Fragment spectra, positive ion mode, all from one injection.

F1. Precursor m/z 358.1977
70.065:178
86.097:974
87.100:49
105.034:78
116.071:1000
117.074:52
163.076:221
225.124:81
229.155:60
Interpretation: Tentatively Ile-Glu-Pro, CCC(C)C(N)C(=O)NC(CCC(=O)O)C(=O)N1CCCC1C(=O)O or a related isomer (C16H27N3O6, [M+H]+). Likely class: Carboxylic acids and derivatives. Retention time: 147 s.
Annotated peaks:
- 70.065 = C4H8N+
- 86.097 = C5H12N+
- 105.034 = C7H5O+
- 116.071 = C5H10NO2+
- 163.076 = C10H11O2+
- 225.124 = C11H17N2O3+
- 229.155 = C11H21N2O3+

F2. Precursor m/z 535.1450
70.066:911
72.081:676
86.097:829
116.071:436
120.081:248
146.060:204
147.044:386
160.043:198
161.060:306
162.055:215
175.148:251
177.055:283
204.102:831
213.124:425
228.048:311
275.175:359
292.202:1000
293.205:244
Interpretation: Fragments with one fitting formula: 120.081 C8H10N+, 116.071 C5H10NO2+, 86.097 C5H12N+, 72.081 C4H10N+, 70.066 C4H8N+. Commonly read as 120.081 (phenylalanine immonium), 86.097 (leucine or isoleucine immonium), 70.066 (proline immonium), though other structures fit. No confident formula. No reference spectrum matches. Retention time: 158 s.

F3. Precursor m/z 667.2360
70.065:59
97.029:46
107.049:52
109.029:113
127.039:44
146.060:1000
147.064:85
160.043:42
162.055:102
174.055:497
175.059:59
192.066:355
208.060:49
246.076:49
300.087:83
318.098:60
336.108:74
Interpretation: Fragments with one fitting formula: 109.029 C6H5O2+, 107.049 C7H7O+, 70.065 C4H8N+. Formula candidates: C30H39N2O15+ (88% of fragment height). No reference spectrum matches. Retention time: 165 s.

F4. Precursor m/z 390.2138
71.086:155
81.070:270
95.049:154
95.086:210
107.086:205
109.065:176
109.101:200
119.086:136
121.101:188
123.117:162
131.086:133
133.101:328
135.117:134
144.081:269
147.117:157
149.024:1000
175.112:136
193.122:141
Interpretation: Fragments with one fitting formula: 147.117 C11H15+, 144.081 C10H10N+, 135.117 C10H15+, 133.101 C10H13+, 131.086 C10H11+, 123.117 C9H15+, 121.101 C9H13+, 119.086 C9H11+, 109.101 C8H13+, 109.065 C7H9O+, 107.086 C8H11+, 95.086 C7H11+, 95.049 C6H7O+, 81.070 C6H9+, 71.086 C5H11+. No confident formula. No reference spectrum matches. Retention time: 166 s.

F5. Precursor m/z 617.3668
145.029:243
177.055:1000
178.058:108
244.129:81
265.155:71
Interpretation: The ion is C31H49N6O7+. Likely class: Polypeptides. A better scan would help confirm this. Retention time: 166 s.
Annotated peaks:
- 145.029 = C9H5O2+
- 177.055 = C10H9O3+
- 244.129 = C10H18N3O4+
- 265.155 = C14H21N2O3+

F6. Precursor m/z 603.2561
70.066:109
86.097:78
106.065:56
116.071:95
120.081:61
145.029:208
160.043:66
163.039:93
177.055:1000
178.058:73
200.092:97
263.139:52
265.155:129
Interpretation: The ion is C30H39N2O11+. A better scan would help confirm this. Retention time: 168 s.
Annotated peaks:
- 70.066 = C4H8N+
- 86.097 = C5H12N+
- 106.065 = C7H8N+
- 116.071 = C5H10NO2+
- 120.081 = C8H10N+
- 145.029 = C9H5O2+
- 163.039 = C9H7O3+
- 177.055 = C10H9O3+
- 200.092 = C9H14NO4+
- 263.139 = C14H19N2O3+
- 265.155 = C14H21N2O3+

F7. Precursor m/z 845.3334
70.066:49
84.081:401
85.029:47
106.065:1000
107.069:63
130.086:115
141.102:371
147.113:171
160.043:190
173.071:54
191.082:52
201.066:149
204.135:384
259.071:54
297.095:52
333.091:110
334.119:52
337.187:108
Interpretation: Fragments with one fitting formula: 147.113 C6H15N2O2+, 141.102 C7H13N2O+, 130.086 C6H12NO2+, 106.065 C7H8N+, 84.081 C5H10N+. Commonly read as 84.081 (lysine or pipecolate immonium), though other structures fit. No confident formula. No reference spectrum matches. Retention time: 169 s.

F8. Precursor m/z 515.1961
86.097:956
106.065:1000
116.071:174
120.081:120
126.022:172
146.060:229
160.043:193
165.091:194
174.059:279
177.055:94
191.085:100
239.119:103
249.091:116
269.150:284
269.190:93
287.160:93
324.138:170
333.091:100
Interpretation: Fragments with one fitting formula: 165.091 C10H13O2+, 120.081 C8H10N+, 116.071 C5H10NO2+, 106.065 C7H8N+, 86.097 C5H12N+. Commonly read as 86.097 (leucine or isoleucine immonium), though other structures fit. Formula candidates: C25H31N4O6S+ (94% of fragment height). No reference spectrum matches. Retention time: 177 s.

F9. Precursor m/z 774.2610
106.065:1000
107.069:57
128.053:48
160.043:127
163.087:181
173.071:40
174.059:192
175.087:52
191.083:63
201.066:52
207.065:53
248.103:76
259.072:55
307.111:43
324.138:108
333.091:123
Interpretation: Best ion formula, uncertain: C34H44N7O10S2+. Retention time: 177 s.
Annotated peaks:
- 106.065 = C7H8N+
- 128.053 = C6H10NS+
- 160.043 = C6H10NO2S+
- 163.087 = C9H11N2O+
- 173.071 = C10H9N2O+
- 174.059 = C7H12NO2S+
- 175.087 = C10H11N2O+
- 248.103 = C12H14N3O3+
Possible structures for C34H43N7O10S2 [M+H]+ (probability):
- CC1(C)SC(C(NC(=O)C(N)c2ccccc2)C(=O)NC(C(=O)NC(C(=O)NCC(=O)O)C2NC(C(=O)O)C(C)(C)S2)c2ccccc2)NC1C(=O)O (in silico) (0.05)
- CC1(C)SC(C(NC(=O)C(N)c2ccccc2)C(=O)NC(C(=O)NC(C(=O)O)C2NC(C(=O)NCC(=O)O)C(C)(C)S2)c2ccccc2)NC1C(=O)O (in silico) (0.05)
- something else (0.90)

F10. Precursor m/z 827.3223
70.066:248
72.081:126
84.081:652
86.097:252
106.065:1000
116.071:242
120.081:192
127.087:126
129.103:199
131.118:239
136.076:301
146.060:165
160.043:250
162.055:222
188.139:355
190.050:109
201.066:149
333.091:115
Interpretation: Fragments with one fitting formula: 136.076 C8H10NO+, 131.118 C6H15N2O+, 129.103 C6H13N2O+, 127.087 C6H11N2O+, 120.081 C8H10N+, 116.071 C5H10NO2+, 106.065 C7H8N+, 86.097 C5H12N+, 84.081 C5H10N+, 72.081 C4H10N+, 70.066 C4H8N+. Commonly read as 136.076 (tyrosine immonium), 120.081 (phenylalanine immonium), 86.097 (leucine or isoleucine immonium), though other structures fit. No confident formula. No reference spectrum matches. Retention time: 179 s.

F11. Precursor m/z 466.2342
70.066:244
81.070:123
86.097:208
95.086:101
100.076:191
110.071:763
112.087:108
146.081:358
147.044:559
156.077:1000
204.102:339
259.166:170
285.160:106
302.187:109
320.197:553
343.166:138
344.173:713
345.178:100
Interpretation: Likely formula C26H31N3O5 ([M+H]+, ion C26H32N3O5+). Retention time: 183 s.
Annotated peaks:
- 70.066 = C4H8N+
- 81.070 = C6H9+
- 86.097 = C5H12N+
- 95.086 = C7H11+
- 100.076 = C5H10NO+
- 110.071 = C5H8N3+
- 112.087 = C5H10N3+
- 146.081 = C6H12NO3+
- 147.044 = C9H7O2+
- 156.077 = C6H10N3O2+
- 204.102 = C12H14NO2+
- 259.166 = C12H23N2O4+
- 285.160 = C17H21N2O2+
- 302.187 = C17H24N3O2+
- 320.197 = C17H26N3O3+
- 343.166 = C19H23N2O4+
- 344.173 = C19H24N2O4+•
Possible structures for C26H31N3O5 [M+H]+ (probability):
- O=C(CC1CC2c3cc(NC(=O)Nc4ccccc4)ccc3OC2C(CO)O1)NC1CCCC1 (0.17)
- something else (0.83)

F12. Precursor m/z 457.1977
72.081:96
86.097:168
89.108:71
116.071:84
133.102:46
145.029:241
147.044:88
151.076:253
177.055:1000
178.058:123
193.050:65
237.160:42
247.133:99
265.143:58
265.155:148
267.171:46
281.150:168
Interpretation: Likely formula C24H28N2O7 ([M+H]+, ion C24H29N2O7+). Likely class: Cinnamic acids and derivatives. A better scan would help confirm this. Retention time: 183 s.
Annotated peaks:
- 72.081 = C4H10N+
- 86.097 = C5H12N+
- 89.108 = C4H13N2+
- 116.071 = C5H10NO2+
- 133.102 = C10H13+
- 145.029 = C9H5O2+
- 147.044 = C9H7O2+
- 151.076 = C9H11O2+
- 177.055 = C10H9O3+
- 193.050 = C10H9O4+
- 237.160 = C13H21N2O2+
- 247.133 = C15H19O3+
- 265.143 = C15H21O4+
- 265.155 = C14H21N2O3+
- 267.171 = C14H23N2O3+
- 281.150 = C14H21N2O4+

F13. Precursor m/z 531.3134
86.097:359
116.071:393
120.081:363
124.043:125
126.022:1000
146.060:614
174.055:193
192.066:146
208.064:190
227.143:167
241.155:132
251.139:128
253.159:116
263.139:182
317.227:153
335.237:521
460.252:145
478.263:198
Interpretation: Fragments with one fitting formula: 120.081 C8H10N+, 116.071 C5H10NO2+, 86.097 C5H12N+. Commonly read as 120.081 (phenylalanine immonium), 86.097 (leucine or isoleucine immonium), though other structures fit. No confident formula. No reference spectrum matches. Retention time: 187 s.

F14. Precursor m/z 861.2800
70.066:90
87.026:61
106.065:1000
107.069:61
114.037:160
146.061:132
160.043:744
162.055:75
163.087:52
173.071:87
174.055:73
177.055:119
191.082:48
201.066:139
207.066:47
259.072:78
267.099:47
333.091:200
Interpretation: Fragments with one fitting formula: 106.065 C7H8N+, 70.066 C4H8N+. No confident formula. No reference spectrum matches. Retention time: 201 s.

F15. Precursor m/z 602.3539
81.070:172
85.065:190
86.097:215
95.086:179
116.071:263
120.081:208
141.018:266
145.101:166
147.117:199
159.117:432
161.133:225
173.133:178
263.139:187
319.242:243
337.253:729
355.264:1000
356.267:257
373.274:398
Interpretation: The ion is C30H52NO11+. Likely class: Steroids and steroid derivatives. Retention time: 205 s.
Annotated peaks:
- 81.070 = C6H9+
- 85.065 = C5H9O+
- 95.086 = C7H11+
- 141.018 = C6H5O4+
- 145.101 = C11H13+
- 147.117 = C11H15+
- 159.117 = C12H15+
- 161.133 = C12H17+
- 173.133 = C13H17+
- 319.242 = C24H31+
- 373.274 = C24H37O3+

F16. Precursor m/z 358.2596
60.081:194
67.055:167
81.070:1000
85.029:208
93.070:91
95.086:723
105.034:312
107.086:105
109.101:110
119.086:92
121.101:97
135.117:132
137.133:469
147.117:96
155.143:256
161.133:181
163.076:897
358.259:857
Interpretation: Best ion formula, uncertain: C19H36NO5+. Retention time: 223 s.
Annotated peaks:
- 60.081 = C3H10N+
- 67.055 = C5H7+
- 81.070 = C6H9+
- 85.029 = C4H5O2+
- 93.070 = C7H9+
- 95.086 = C7H11+
- 105.034 = C7H5O+
- 107.086 = C8H11+
- 109.101 = C8H13+
- 119.086 = C9H11+
- 121.101 = C9H13+
- 135.117 = C10H15+
- 137.133 = C10H17+
- 147.117 = C11H15+
- 155.143 = C10H19O+
- 161.133 = C12H17+
- 163.076 = C10H11O2+
- 358.259 = C19H36NO5+ precursor

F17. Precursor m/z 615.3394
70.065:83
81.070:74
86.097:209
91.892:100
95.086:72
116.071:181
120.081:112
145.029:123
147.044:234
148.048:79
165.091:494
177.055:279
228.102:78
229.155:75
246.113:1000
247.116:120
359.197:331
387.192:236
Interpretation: Fragments with one fitting formula: 165.091 C10H13O2+, 120.081 C8H10N+, 116.071 C5H10NO2+, 95.086 C7H11+, 86.097 C5H12N+, 81.070 C6H9+, 70.065 C4H8N+. Commonly read as 86.097 (leucine or isoleucine immonium), though other structures fit. Formula candidates: C32H47N4O8+ (96% of fragment height). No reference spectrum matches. Retention time: 226 s.

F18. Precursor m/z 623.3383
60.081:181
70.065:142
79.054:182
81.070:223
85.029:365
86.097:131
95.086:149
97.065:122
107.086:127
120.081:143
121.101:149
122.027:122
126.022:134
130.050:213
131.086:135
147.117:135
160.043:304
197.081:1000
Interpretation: Fragments with one fitting formula: 147.117 C11H15+, 131.086 C10H11+, 130.050 C5H8NO3+, 121.101 C9H13+, 120.081 C8H10N+, 107.086 C8H11+, 97.065 C6H9O+, 95.086 C7H11+, 86.097 C5H12N+, 85.029 C4H5O2+, 81.070 C6H9+, 79.054 C6H7+, 70.065 C4H8N+, 60.081 C3H10N+. Commonly read as 85.029 (the acylcarnitine marker), though other structures fit. No confident formula. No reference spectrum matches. Retention time: 227 s.

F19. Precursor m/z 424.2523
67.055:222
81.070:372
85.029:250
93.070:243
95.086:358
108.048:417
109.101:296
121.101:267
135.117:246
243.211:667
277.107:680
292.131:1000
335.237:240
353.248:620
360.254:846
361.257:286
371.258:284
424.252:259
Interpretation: Fragments with one fitting formula: 135.117 C10H15+, 121.101 C9H13+, 109.101 C8H13+, 95.086 C7H11+, 93.070 C7H9+, 85.029 C4H5O2+, 81.070 C6H9+, 67.055 C5H7+. No confident formula. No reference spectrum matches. Retention time: 230 s.

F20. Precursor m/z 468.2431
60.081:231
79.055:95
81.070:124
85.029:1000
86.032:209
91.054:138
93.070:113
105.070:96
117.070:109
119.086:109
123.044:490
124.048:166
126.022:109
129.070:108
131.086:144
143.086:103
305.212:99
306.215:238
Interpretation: Fragments with one fitting formula: 143.086 C11H11+, 131.086 C10H11+, 129.070 C10H9+, 123.044 C7H7O2+, 119.086 C9H11+, 117.070 C9H9+, 105.070 C8H9+, 93.070 C7H9+, 91.054 C7H7+, 85.029 C4H5O2+, 81.070 C6H9+, 79.055 C6H7+, 60.081 C3H10N+. Commonly read as 85.029 (the acylcarnitine marker), though other structures fit. No confident formula. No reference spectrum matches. Retention time: 237 s.

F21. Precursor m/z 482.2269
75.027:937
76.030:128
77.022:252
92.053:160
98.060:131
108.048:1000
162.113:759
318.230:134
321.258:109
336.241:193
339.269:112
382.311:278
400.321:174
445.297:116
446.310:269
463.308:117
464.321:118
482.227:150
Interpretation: The ion is C24H33N3NaO6+. Another ion of the same compound would help confirm this. Some main peaks are unassigned, so the spectrum may be mixed. Retention time: 239 s.

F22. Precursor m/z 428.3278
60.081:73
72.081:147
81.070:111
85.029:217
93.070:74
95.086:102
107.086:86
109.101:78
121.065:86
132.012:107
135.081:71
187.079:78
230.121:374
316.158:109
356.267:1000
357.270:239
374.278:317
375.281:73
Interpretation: Fragments with one fitting formula: 135.081 C9H11O+, 121.065 C8H9O+, 109.101 C8H13+, 107.086 C8H11+, 95.086 C7H11+, 93.070 C7H9+, 85.029 C4H5O2+, 81.070 C6H9+, 72.081 C4H10N+, 60.081 C3H10N+. Commonly read as 85.029 (the acylcarnitine marker), though other structures fit. No confident formula. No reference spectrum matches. Retention time: 249 s.

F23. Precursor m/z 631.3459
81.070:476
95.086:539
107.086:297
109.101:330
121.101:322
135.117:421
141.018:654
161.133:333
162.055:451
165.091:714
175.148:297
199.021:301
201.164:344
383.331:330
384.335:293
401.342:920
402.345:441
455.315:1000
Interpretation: Mass differences fit C6H8O6 to 455.315. Fragments with one fitting formula: 165.091 C10H13O2+, 161.133 C12H17+, 141.018 C6H5O4+, 135.117 C10H15+, 121.101 C9H13+, 109.101 C8H13+, 107.086 C8H11+, 95.086 C7H11+, 81.070 C6H9+. No confident formula. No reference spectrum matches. Retention time: 250 s.

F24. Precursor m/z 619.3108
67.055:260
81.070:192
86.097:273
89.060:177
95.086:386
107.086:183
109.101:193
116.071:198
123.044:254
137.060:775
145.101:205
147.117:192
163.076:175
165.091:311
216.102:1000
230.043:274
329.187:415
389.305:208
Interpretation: Fragments with one fitting formula: 165.091 C10H13O2+, 147.117 C11H15+, 145.101 C11H13+, 137.060 C8H9O2+, 123.044 C7H7O2+, 116.071 C5H10NO2+, 109.101 C8H13+, 107.086 C8H11+, 95.086 C7H11+, 89.060 C4H9O2+, 86.097 C5H12N+, 81.070 C6H9+, 67.055 C5H7+. Commonly read as 89.060 (polyethylene glycol unit), 86.097 (leucine or isoleucine immonium), though other structures fit. No confident formula. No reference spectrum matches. Retention time: 252 s.

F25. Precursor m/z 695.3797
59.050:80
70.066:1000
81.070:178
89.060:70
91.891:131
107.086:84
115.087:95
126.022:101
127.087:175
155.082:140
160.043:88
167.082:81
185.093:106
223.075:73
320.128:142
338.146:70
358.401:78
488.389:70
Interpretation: Fragments with one fitting formula: 167.082 C8H11N2O2+, 155.082 C7H11N2O2+, 127.087 C6H11N2O+, 115.087 C5H11N2O+, 107.086 C8H11+, 89.060 C4H9O2+, 81.070 C6H9+, 70.066 C4H8N+, 59.050 C3H7O+. Commonly read as 70.066 (proline immonium), though other structures fit. No confident formula. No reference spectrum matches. Retention time: 263 s.

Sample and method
Sample origin: Mus musculus
Acquired on: Q Exactive
Study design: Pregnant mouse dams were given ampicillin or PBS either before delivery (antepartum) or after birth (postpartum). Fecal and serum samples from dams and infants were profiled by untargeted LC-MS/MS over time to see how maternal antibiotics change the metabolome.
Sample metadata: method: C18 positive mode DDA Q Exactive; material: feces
Study: Maternal Infant Mouse Antibiotics
Keywords: antibiotics, milk
Accession: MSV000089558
